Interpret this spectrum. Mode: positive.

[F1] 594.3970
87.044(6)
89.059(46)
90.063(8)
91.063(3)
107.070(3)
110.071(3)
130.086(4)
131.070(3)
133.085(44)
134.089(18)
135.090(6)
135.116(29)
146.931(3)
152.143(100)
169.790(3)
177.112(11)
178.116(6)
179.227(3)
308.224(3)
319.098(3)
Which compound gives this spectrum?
By mass alone: 152.143 C10H18N+, 135.116 C10H15+, 133.085 C6H13O3+, 89.059 C4H9O2+, 87.044 C4H7O2+. Commonly read as 133.085 (polyethylene glycol unit), 89.059 (polyethylene glycol unit), though other structures fit. It comes off at 4.0 min.

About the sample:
Source given for the study: environmental samples
Instrument: LTQ Orbitrap Elite
Preparation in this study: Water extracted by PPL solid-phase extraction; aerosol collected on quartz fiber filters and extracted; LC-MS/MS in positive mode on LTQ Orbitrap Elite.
Study design: Coastal water and aerosol were sampled near a polluted river mouth and a reference pier to test whether coastal water pollution transfers to the air in sea spray aerosol. Non-targeted LC-MS/MS profiled dissolved organic matter in water and aerosol extracts from several sites.
Sample: site: Tijuana River; material: seawater or river water; latitude and longitude as deposited: 32.55 N, 117.08 W; setting: river water (Tijuana River); method: LC-MS/MS positive mode, LTQ Orbitrap Elite; extract: PPL solid-phase extraction
Title: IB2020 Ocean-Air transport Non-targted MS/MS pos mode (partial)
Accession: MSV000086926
